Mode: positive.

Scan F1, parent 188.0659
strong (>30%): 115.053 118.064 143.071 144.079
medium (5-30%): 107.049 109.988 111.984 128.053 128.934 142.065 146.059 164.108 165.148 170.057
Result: Likely Phenylalanine, NC(Cc1ccccc1)C(=O)O (C9H11NO2, [M+Na]+). Another ion of the same compound would help confirm this. (p = 0.78). Retention 4.4 min.
Assigned peaks: m/z 107.049 C7H7O+ (C2H4NNaO lost) | m/z 115.053 C9H7+ (H4NNaO2 lost) | m/z 144.079 C8H11NNa+ (CO2 lost) | m/z 170.057 C9H9NNaO+ (H2O lost)

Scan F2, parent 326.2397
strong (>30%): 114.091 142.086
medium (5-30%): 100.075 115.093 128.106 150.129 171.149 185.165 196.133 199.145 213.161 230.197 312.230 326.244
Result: Formula candidates: C17H32N3O3+, score 0.11. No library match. Retention 4.7 min.

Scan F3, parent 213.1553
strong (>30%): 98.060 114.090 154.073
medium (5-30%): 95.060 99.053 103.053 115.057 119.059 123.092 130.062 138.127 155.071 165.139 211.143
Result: No formula scored well. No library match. Retention 4.7 min.

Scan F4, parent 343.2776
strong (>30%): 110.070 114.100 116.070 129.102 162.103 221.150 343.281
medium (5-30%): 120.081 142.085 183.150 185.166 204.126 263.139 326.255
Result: Tentative composition C16H35N6O2+. This scan alone may not settle the call. (p = 0.76). Retention 4.9 min.
Assigned peaks: m/z 110.070 C5H8N3+ | m/z 114.100 C5H12N3+ | m/z 116.070 C5H10NO2+ | m/z 120.081 C8H10N+ | m/z 129.102 C6H13N2O+ | m/z 142.085 C7H12NO2+ | m/z 183.150 C10H19N2O+ (C6H16N4O lost) | m/z 185.166 C10H21N2O+ (C6H14N4O lost) | m/z 326.255 C16H32N5O2+ (NH3 lost) | m/z 343.281 C16H35N6O2+ precursor

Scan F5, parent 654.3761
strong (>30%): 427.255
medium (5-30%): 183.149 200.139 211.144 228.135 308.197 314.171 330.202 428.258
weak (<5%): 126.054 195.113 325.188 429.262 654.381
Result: [M+H]+ of C30H51N7O9; a weak lead is CCC(C)C(NC(=O)C(N)CC(N)=O)C(=O)N1CCCC1C(=O)N1CCCC1C(=O)NC(CC(C)C)C(=O)NC(C(=O)O)C(C)O or something close to it. Class: Polypeptides. (p = 0.52). Retention 4.9 min.
Possible structures for C30H51N7O9 [M+H]+ (probability): CCC(C)C(NC(=O)C(N)CC(N)=O)C(=O)N1CCCC1C(=O)N1CCCC1C(=O)NC(CC(C)C)C(=O)NC(C(=O)O)C(C)O 37% | CC(C)CC(NC(=O)C1CCCN1C(=O)C1CCCN1C(=O)C(CC(C)C)NC(=O)C(N)CC(N)=O)C(=O)NC(C(=O)O)C(C)O 6% | other 57%
Assigned peaks: m/z 183.149 C10H19N2O+ | m/z 200.139 C9H18N3O2+ | m/z 211.144 C11H19N2O2+ | m/z 654.381 C30H52N7O9+ precursor

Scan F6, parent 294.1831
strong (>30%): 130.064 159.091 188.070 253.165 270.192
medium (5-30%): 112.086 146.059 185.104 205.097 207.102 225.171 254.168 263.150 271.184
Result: No formula scored well. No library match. Retention 4.9 min.

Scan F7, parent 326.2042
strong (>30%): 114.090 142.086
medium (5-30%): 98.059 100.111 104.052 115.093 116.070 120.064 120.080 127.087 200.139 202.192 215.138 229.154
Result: Ion C16H28N3O4+, likely [M+H]+ of C16H27N3O4; structure open. This scan alone may not settle the call. (p = 0.74). Retention 5.1 min.
Assigned peaks: m/z 98.059 C5H8NO+ | m/z 100.111 C6H14N+ | m/z 114.090 C6H12NO+ | m/z 116.070 C5H10NO2+ | m/z 120.064 C4H10NO3+ | m/z 120.080 C8H10N+ | m/z 127.087 C6H11N2O+ (C10H17NO3 lost) | m/z 142.086 C7H12NO2+ (C9H16N2O2 lost) | m/z 200.139 C9H18N3O2+ (C7H10O2 lost) | m/z 215.138 C10H19N2O3+ (C6H9NO lost) | m/z 229.154 C11H21N2O3+ (C5H7NO lost)

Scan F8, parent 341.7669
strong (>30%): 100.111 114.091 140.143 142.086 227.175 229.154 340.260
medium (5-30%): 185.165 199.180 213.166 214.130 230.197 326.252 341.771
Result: Fragments with one fitting formula: 140.143 C9H18N+, 100.111 C6H14N+. No formula scored well. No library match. Retention 5.2 min.

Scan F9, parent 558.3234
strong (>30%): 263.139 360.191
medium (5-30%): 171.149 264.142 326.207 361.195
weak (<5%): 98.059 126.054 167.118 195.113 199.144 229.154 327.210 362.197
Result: [M+H]+ of C29H43N5O6; probably CC(C)C(N)C(=O)NC(C(=O)N1CCCC1C(=O)N1CCCC1C(=O)NC(Cc1ccccc1)C(=O)O)C(C)C or a near isomer. Class: Polypeptides. (p = 0.78). Retention 5.3 min.
Possible structures for C29H43N5O6 [M+H]+ (probability): CC(C)C(N)C(=O)NC(C(=O)N1CCCC1C(=O)N1CCCC1C(=O)NC(Cc1ccccc1)C(=O)O)C(C)C 78% | other 22%
Assigned peaks: m/z 126.054 C6H8NO2+ | m/z 171.149 C9H19N2O+ | m/z 199.144 C10H19N2O2+ | m/z 360.191 C19H26N3O4+ (C10H18N2O2 lost)

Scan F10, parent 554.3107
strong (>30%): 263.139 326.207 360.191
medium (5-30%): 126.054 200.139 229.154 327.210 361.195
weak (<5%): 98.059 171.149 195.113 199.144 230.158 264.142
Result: Tentative composition C26H44N5O8+. This scan alone may not settle the call. (p = 0.64). Retention 5.3 min.
Assigned peaks: m/z 126.054 C6H8NO2+ | m/z 171.149 C9H19N2O+ | m/z 195.113 C10H15N2O2+ | m/z 200.139 C9H18N3O2+ | m/z 229.154 C11H21N2O3+

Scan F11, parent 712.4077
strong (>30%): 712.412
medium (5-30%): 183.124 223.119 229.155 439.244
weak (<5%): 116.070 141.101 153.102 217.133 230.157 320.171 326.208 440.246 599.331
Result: Fragments with one fitting formula: 116.070 C5H10NO2+. No formula scored well. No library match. Retention 5.4 min.

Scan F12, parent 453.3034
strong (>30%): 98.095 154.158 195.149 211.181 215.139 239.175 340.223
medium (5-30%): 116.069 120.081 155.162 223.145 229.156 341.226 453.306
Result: Ion C23H41N4O5+, likely [M+H]+ of C23H40N4O5; structure open. (p = 0.75). Retention 5.6 min.
Assigned peaks: m/z 98.095 C6H12N+ | m/z 116.069 C5H10NO2+ | m/z 120.081 C8H10N+ | m/z 154.158 C10H20N+ | m/z 195.149 C11H19N2O+ | m/z 211.181 C12H23N2O+ | m/z 215.139 C10H19N2O3+ | m/z 239.175 C13H23N2O2+ | m/z 453.306 C23H41N4O5+ precursor

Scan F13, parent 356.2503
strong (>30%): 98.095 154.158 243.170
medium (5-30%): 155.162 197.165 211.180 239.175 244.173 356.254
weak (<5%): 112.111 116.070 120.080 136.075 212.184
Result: Tentative composition C18H34N3O4+. Class: Carboxylic acids and derivatives. This scan alone may not settle the call. (p = 0.87). Retention 5.6 min.
Assigned peaks: m/z 98.095 C6H12N+ | m/z 116.070 C5H10NO2+ | m/z 154.158 C10H20N+ | m/z 197.165 C11H21N2O+ (C7H13NO3 lost) | m/z 211.180 C12H23N2O+ (C6H11NO3 lost) | m/z 239.175 C13H23N2O2+ (C5H11NO2 lost) | m/z 356.254 C18H34N3O4+ precursor

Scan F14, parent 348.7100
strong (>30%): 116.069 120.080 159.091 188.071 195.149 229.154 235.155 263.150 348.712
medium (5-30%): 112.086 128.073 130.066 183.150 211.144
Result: Fragments with one fitting formula: 116.069 C5H10NO2+. No formula scored well. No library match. Retention 5.9 min.

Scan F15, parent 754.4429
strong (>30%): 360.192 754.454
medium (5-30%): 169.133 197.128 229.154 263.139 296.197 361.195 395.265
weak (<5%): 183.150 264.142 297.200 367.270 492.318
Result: Ion C39H60N7O8+, likely [M+H]+ of C39H59N7O8; structure open. Class: Polypeptides. (p = 0.88). Retention 6.0 min.
Possible structures for C39H59N7O8 [M+H]+ (probability): CC(C)C(N)C(=O)N1CCCC1C(=O)NC(C(=O)NC(C(=O)N1CCCC1C(=O)N1CCCC1C(=O)NC(Cc1ccccc1)C(=O)O)C(C)C)C(C)C (in silico) 12% | other 88%
Assigned peaks: m/z 169.133 C9H17N2O+ | m/z 197.128 C10H17N2O2+ | m/z 229.154 C11H21N2O3+ | m/z 754.454 C39H60N7O8+ precursor

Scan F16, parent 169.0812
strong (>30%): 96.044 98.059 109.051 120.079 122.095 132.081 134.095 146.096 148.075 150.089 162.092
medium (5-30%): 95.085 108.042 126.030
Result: No formula scored well. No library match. Retention 6.1 min.

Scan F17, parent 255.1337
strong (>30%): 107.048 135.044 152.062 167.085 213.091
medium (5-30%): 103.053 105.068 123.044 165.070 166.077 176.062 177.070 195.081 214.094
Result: Formula candidates: C17H19O2+, score 0.48. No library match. Retention 6.4 min.

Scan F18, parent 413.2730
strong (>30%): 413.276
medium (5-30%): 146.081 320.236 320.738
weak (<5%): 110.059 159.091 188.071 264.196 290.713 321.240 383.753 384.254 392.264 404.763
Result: No formula scored well. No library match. Retention 6.5 min.

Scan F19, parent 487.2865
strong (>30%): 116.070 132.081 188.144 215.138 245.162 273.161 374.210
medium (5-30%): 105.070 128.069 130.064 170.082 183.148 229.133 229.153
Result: Ion C26H39N4O5+, likely [M+H]+ of C26H38N4O5; structure open. This scan alone may not settle the call. (p = 0.72). Retention 6.6 min.
Assigned peaks: m/z 105.070 C8H9+ | m/z 116.070 C5H10NO2+ | m/z 128.069 C6H10NO2+ | m/z 130.064 C9H8N+ | m/z 132.081 C9H10N+ | m/z 170.082 C8H12NO3+ | m/z 183.148 C10H19N2O+ | m/z 188.144 C13H18N+ | m/z 215.138 C10H19N2O3+ | m/z 229.133 C14H17N2O+ | m/z 229.153 C11H21N2O3+ | m/z 245.162 C15H21N2O+ | m/z 273.161 C16H21N2O2+ | m/z 374.210 C25H28NO2+ (CH11N3O3 lost)

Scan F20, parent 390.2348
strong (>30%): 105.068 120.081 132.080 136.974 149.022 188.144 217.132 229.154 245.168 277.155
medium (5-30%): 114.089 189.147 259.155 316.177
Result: Tentative composition C21H32N3O4+. This scan alone may not settle the call. (p = 0.75). Retention 6.6 min.
Assigned peaks: m/z 105.068 C8H9+ | m/z 114.089 C6H12NO+ | m/z 120.081 C8H10N+ | m/z 132.080 C9H10N+ | m/z 149.022 C8H5O3+ | m/z 188.144 C13H18N+ | m/z 217.132 C13H17N2O+ (C8H15NO3 lost) | m/z 229.154 C11H21N2O3+ (C10H11NO lost)

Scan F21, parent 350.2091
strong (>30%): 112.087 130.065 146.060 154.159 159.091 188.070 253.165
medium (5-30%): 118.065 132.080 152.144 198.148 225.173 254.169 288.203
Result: Fragments with one fitting formula: 154.159 C10H20N+, 152.144 C10H18N+. Formula candidates: C15H32N3O4S+, score 0.12. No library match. Retention 6.8 min.

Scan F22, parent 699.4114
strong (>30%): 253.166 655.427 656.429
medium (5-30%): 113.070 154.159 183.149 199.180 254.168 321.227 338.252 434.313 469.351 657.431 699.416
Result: Losses from the precursor: CO2 to 655.427. Fragments with one fitting formula: 154.159 C10H20N+. No formula scored well. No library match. Retention 6.8 min.

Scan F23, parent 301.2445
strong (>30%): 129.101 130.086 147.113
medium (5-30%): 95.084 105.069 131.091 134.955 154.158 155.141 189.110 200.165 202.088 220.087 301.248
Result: [M+H]+ of C16H32N2O3; best candidate, uncertain: Lys-C10:0, CCCCCCCCCC(=O)NC(CCCCN)C(=O)O. This scan alone may not settle the call. (p = 0.57). Retention 6.8 min.
Possible structures for C16H32N2O3 [M+H]+ (probability): Lys-C10:0, CCCCCCCCCC(=O)NC(CCCCN)C(=O)O 57% | other 43%
Assigned peaks: m/z 95.084 C7H11+ | m/z 105.069 C8H9+ (C8H24N2O3 lost) | m/z 129.101 C6H13N2O+ (C10H20O2 lost) | m/z 130.086 C6H12NO2+ (C10H21NO lost) | m/z 147.113 C6H15N2O2+ (C10H18O lost) | m/z 154.158 C10H20N+ (C6H13NO3 lost) | m/z 155.141 C10H19O+ (C6H14N2O2 lost) | m/z 200.165 C11H22NO2+ (C5H11NO lost) | m/z 301.248 C16H33N2O3+ precursor

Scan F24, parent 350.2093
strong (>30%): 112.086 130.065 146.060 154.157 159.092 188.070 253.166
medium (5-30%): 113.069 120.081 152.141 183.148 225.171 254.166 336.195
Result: Fragments with one fitting formula: 154.157 C10H20N+. Formula candidates: C15H32N3O4S+, score 0.12. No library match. Retention 6.9 min.

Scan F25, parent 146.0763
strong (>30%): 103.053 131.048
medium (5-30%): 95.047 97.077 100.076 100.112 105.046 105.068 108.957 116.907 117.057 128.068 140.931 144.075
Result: Fragments with one fitting formula: 97.077 C5H9N2+. No formula scored well. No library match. Retention 6.9 min.

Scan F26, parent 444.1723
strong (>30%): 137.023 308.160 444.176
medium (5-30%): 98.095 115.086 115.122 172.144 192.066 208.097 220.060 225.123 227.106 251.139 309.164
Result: Likely Photobactin, CC1OC(c2cccc(O)c2O)=NC1C(=O)NCCCCNC(=O)c1cccc(O)c1O (C22H25N3O7, [M+H]+). Class: Benzene and substituted derivatives. (p = 0.75). Retention 7.0 min.
Possible structures for C22H25N3O7 [M+H]+ (probability): Photobactin, CC1OC(c2cccc(O)c2O)=NC1C(=O)NCCCCNC(=O)c1cccc(O)c1O 75% | other 25%
Assigned peaks: m/z 98.095 C6H12N+ | m/z 115.086 C5H11N2O+ | m/z 115.122 C6H15N2+ | m/z 137.023 C7H5O3+ (piece *C(=O)c1cccc(O)c1O) | m/z 172.144 C8H18N3O+ | m/z 192.066 C10H10NO3+ | m/z 208.097 C11H14NO3+ (piece *CCCCNC(=O)c1cccc(O)c1O) | m/z 220.060 C11H10NO4+ (piece *C(=O)C1N=C(c2cccc(O)c2O)OC1C) | m/z 225.123 C11H17N2O3+ (piece *NCCCCNC(=O)c1cccc(O)c1O) | m/z 227.106 C15H15O2+ | m/z 444.176 C22H26N3O7+ precursor

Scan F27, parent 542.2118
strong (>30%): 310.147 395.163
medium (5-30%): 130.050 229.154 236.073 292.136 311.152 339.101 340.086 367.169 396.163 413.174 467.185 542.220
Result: Losses from the precursor: C5H7NO3 to 413.174. No formula scored well. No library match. Retention 7.0 min.

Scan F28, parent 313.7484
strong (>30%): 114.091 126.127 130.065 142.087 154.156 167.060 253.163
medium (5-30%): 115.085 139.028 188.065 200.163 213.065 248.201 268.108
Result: No formula scored well. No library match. Retention 7.0 min.

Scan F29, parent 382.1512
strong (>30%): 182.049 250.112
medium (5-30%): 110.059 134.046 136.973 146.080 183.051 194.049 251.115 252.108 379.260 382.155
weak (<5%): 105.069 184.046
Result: Likely CSc1nc(NCC=C(C)C)c2ncn(C3OC(CO)C(O)C3O)c2n1 (C16H23N5O4S, [M+H]+). Class: Purine nucleosides. (p = 0.74). Retention 7.0 min.
Possible structures for C16H23N5O4S [M+H]+ (probability): CSc1nc(NCC=C(C)C)c2ncn(C3OC(CO)C(O)C3O)c2n1 74% | other 26%
Assigned peaks: m/z 110.059 C6H8NO+ | m/z 146.080 C6H12NO3+ | m/z 184.046 C5H6N5O3+ (C11H18OS lost) | m/z 250.112 C11H16N5S+ (piece *n1cnc2c(NCC=C(C)C)nc(SC)nc21) | m/z 382.155 C16H24N5O4S+ precursor

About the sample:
Organism: Photorhabdus or Xenorhabdus
MS platform: impact
Preparation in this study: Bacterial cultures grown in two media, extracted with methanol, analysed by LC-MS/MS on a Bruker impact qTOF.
Run details: material: bacterial culture extract; method: Bruker impact qTOF LC-MS/MS; extract: methanol
Project: PhotoXeno Thai screen
